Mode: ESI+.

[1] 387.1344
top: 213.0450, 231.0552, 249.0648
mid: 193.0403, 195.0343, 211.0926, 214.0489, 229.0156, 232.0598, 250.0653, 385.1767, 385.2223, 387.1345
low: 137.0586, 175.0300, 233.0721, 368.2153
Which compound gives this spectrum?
Formula candidates: C23H19N2O4+, score 0.16. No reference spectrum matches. Retention 3.1 min.

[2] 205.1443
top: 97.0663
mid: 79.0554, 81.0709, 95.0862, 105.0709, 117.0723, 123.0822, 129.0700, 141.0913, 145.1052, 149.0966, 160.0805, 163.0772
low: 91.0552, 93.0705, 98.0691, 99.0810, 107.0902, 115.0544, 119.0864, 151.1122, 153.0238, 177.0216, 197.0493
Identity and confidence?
C10H21O4+; most likely C10H20O4 as [M+H]+. No structure assigned. Confidence 0.90. Retention 3.2 min.
Annotated peaks: 79.0554 = C6H7+; 81.0709 = C6H9+; 91.0552 = C7H7+; 93.0705 = C7H9+; 95.0862 = C7H11+; 97.0663 = C6H9O+; 99.0810 = C6H11O+; 105.0709 = C8H9+; 119.0864 = C9H11+; 123.0822 = C8H11O+; 141.0913 = C8H13O2+; 151.1122 = C10H15O+

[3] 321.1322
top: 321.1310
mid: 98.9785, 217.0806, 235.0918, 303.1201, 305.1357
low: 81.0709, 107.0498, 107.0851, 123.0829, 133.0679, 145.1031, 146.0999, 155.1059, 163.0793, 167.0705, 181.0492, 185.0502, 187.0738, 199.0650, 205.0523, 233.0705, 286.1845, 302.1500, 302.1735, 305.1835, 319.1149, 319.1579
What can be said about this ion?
Losses from the precursor: H2O to 303.1201, C6H8O6 to 145.1031. Fragments with one fitting formula: 81.0709 C6H9+. Formula: undetermined. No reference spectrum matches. Retention 3.3 min.

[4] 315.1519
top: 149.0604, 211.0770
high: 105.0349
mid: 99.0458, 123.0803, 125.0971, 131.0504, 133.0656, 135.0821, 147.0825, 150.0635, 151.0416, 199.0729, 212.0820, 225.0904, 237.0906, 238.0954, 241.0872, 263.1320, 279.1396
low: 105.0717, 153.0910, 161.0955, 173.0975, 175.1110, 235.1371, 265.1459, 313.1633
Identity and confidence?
Formula candidates: C19H24O2P+, score 0.51. If right, neutral C19H23O2P, [M+H]+. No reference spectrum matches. Retention 3.3 min.

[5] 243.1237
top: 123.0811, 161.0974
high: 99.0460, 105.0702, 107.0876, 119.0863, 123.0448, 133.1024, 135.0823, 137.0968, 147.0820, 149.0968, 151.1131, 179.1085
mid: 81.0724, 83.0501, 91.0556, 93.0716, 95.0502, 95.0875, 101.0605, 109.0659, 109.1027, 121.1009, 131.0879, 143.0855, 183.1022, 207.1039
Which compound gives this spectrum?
Tentative composition C12H19O5+. Confidence 0.57. Retention 3.3 min.
Annotated peaks: 83.0501 = C5H7O+; 91.0556 = C7H7+; 93.0716 = C7H9+; 95.0502 = C6H7O+; 95.0875 = C7H11+; 99.0460 = C5H7O2+; 101.0605 = C5H9O2+; 105.0702 = C8H9+; 107.0876 = C8H11+; 109.0659 = C7H9O+; 109.1027 = C8H13+; 119.0863 = C9H11+; 121.1009 = C9H13+; 123.0448 = C7H7O2+; 123.0811 = C8H11O+; 131.0879 = C10H11+; 133.1024 = C10H13+; 135.0823 = C9H11O+; 137.0968 = C9H13O+; 143.0855 = C11H11+; 147.0820 = C10H11O+; 149.0968 = C10H13O+; 151.1131 = C10H15O+; 161.0974 = C11H13O+; 179.1085 = C11H15O2+; 183.1022 = C10H15O3+; 207.1039 = C12H15O3+

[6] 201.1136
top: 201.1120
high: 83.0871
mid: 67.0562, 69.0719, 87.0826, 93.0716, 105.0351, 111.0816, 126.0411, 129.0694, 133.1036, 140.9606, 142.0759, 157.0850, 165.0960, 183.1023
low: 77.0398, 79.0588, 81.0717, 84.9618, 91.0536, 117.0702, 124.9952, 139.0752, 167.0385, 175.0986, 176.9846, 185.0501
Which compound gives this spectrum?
Tentative composition C10H17O4+. Confidence 0.53. Retention 3.3 min.
Annotated peaks: 67.0562 = C5H7+; 69.0719 = C5H9+; 77.0398 = C6H5+; 81.0717 = C6H9+; 83.0871 = C6H11+; 87.0826 = C5H11O+; 91.0536 = C7H7+; 93.0716 = C7H9+; 105.0351 = C7H5O+; 111.0816 = C7H11O+; 117.0702 = C9H9+; 129.0694 = C10H9+; 139.0752 = C8H11O2+; 157.0850 = C8H13O3+; 175.0986 = C8H15O4+; 183.1023 = C10H15O3+; 201.1120 = precursor

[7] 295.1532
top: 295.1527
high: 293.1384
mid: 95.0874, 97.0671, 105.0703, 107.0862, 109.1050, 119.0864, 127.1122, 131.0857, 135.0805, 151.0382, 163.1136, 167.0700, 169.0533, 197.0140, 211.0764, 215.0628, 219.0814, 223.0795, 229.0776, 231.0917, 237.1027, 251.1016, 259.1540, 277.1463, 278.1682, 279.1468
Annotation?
Tentative composition C16H23O5+. This scan alone may not settle the call. Retention 3.3 min.

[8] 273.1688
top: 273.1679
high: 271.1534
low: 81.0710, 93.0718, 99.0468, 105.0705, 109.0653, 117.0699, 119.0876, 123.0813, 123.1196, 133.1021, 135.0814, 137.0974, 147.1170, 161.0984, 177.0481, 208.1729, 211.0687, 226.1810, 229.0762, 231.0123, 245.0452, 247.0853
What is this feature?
Fragments with one fitting formula: 93.0718 C7H9+, 81.0710 C6H9+. Formula candidates: C14H25O5+, score 0.33. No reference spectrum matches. Retention 3.3 min.

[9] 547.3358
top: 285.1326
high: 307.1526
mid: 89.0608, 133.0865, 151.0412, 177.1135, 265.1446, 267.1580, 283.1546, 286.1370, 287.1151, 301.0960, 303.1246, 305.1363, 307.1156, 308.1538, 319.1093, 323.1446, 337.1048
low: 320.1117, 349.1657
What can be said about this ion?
[M+H]+ of C24H50O13, probably dodecaethylene glycol, OCCOCCOCCOCCOCCOCCOCCOCCOCCOCCOCCOCCO. This scan alone may not settle the call. Confidence 0.72. Retention 3.4 min.
Ranked candidates for C24H50O13 [M+H]+: dodecaethylene glycol, OCCOCCOCCOCCOCCOCCOCCOCCOCCOCCOCCOCCO 0.72; other 0.28
Annotated peaks: 89.0608 = C4H9O2+; 133.0865 = C6H13O3+; 151.0412 = C8H7O3+; 177.1135 = C8H17O4+; 265.1446 = C15H21O4+; 267.1580 = C15H23O4+; 283.1546 = C15H23O5+; 285.1326 = C14H21O6+; 287.1151 = C13H19O7+

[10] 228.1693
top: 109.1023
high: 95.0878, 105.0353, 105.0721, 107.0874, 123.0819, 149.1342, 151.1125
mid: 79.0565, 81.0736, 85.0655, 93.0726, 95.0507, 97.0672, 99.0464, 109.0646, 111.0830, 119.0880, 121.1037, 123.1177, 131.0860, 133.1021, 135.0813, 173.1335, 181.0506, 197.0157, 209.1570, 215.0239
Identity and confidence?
Fragments with one fitting formula: 109.1023 C8H13+. Formula candidates: C11H22N3O2+, score 0.10. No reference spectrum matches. Retention 3.5 min.

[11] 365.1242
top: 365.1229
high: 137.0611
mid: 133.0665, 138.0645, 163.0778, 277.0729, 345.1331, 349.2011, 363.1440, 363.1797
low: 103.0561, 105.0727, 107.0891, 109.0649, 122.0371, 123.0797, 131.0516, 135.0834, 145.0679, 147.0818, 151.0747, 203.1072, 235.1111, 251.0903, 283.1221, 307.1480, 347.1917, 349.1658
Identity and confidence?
Tentative composition C19H17N4O4+. Confidence 0.51. Retention 3.5 min.
Annotated peaks: 103.0561 = C8H7+; 109.0649 = C7H9O+; 123.0797 = C8H11O+; 133.0665 = C9H9O+; 137.0611 = C8H9O2+; 147.0818 = C10H11O+; 151.0747 = C9H11O2+; 163.0778 = C10H11O2+; 277.0729 = C15H9N4O2+; 283.1221 = C15H15N4O2+; 365.1229 = precursor

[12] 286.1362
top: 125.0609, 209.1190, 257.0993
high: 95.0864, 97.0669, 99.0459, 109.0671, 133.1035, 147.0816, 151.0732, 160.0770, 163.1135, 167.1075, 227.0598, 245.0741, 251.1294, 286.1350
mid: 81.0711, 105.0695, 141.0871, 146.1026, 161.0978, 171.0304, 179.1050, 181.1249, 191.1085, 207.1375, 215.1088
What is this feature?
Fragments with one fitting formula: 97.0669 C6H9O+, 95.0864 C7H11+, 81.0711 C6H9+. Formula: undetermined. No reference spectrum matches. Retention 3.5 min.

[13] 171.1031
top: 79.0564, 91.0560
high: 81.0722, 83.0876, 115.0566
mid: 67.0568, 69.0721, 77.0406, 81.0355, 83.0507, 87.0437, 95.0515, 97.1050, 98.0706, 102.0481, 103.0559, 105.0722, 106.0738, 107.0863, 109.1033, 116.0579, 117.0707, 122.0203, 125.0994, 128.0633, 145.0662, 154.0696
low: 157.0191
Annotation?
Losses from the precursor: 3 H2O to 117.0707, CH2O2 + H2O to 107.0863. Fragments with one fitting formula: 109.1033 C8H13+, 87.0437 C4H7O2+, 83.0876 C6H11+, 81.0355 C5H5O+. Formula: undetermined. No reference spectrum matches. Retention 3.6 min.

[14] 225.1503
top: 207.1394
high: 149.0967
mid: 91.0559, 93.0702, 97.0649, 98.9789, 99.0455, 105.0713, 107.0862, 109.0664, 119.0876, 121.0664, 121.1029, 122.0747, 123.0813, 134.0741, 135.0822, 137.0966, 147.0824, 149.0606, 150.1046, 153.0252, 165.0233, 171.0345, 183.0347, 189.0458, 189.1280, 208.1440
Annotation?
C13H21O3+; most likely C13H20O3 as [M+H]+. No structure assigned. This scan alone may not settle the call. Confidence 0.89. Retention 3.7 min.
Annotated peaks: 91.0559 = C7H7+; 93.0702 = C7H9+; 97.0649 = C6H9O+; 99.0455 = C5H7O2+; 105.0713 = C8H9+; 107.0862 = C8H11+; 109.0664 = C7H9O+; 119.0876 = C9H11+; 121.0664 = C8H9O+; 121.1029 = C9H13+; 123.0813 = C8H11O+; 135.0822 = C9H11O+; 137.0966 = C9H13O+; 147.0824 = C10H11O+; 149.0967 = C10H13O+; 189.1280 = C13H17O+; 207.1394 = C13H19O2+

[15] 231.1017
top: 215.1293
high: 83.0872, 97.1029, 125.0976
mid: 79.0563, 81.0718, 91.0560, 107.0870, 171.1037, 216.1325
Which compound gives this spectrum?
Fragments with one fitting formula: 107.0870 C8H11+, 97.1029 C7H13+, 83.0872 C6H11+, 81.0718 C6H9+, 79.0563 C6H7+. Formula: undetermined. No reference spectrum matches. Retention 3.7 min.

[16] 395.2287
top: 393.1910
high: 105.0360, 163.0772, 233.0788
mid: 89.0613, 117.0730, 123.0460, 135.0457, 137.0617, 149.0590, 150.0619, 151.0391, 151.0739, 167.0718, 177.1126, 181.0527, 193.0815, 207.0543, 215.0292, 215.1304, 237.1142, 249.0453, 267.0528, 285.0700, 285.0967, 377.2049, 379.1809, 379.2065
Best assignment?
Fragments with one fitting formula: 89.0613 C4H9O2+. Possible markers: 89.0613 (polyethylene glycol unit). Formula: undetermined. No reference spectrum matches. Retention 3.8 min.

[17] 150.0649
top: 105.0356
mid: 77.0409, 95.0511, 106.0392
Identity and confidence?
Tentative composition C7H8N3O+. This scan alone may not settle the call. Much of the strong signal is not assigned to this ion. Retention 3.8 min.

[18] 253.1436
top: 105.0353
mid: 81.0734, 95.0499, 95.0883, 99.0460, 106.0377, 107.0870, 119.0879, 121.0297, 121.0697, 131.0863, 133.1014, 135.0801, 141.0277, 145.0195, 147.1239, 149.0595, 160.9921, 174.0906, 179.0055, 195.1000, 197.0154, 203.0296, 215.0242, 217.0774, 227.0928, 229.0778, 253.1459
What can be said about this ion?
Tentative composition C14H21O4+. Confidence 0.55. Retention 3.9 min.
Annotated peaks: 95.0499 = C6H7O+; 99.0460 = C5H7O2+; 105.0353 = C7H5O+; 107.0870 = C8H11+; 121.0297 = C7H5O2+; 131.0863 = C10H11+; 133.1014 = C10H13+; 135.0801 = C9H11O+; 149.0595 = C9H9O2+; 195.1000 = C11H15O3+; 253.1459 = precursor

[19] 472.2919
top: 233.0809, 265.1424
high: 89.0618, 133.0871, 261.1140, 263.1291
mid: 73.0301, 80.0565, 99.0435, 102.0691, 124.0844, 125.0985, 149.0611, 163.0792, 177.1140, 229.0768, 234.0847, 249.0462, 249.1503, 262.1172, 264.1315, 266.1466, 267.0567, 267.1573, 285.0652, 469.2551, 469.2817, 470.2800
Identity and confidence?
Fragments with one fitting formula: 89.0618 C4H9O2+, 73.0301 C3H5O2+. Possible markers: 89.0618 (polyethylene glycol unit). Formula: undetermined. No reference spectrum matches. Retention 3.9 min.

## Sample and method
Instrument: maXis
Material: swab
Study: International Space Station Swab Testing - Maxis
Keywords: International Space Station, ISS, Swabs, Test
